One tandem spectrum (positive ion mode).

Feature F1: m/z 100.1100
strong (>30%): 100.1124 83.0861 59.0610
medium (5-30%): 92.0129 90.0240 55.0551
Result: Best ion formula, uncertain: C6H14N+. Retention 13.0 min.

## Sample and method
Organisms in the study include: Bacteria, Fungi
Mass spectrometer: Q Exactive Plus
This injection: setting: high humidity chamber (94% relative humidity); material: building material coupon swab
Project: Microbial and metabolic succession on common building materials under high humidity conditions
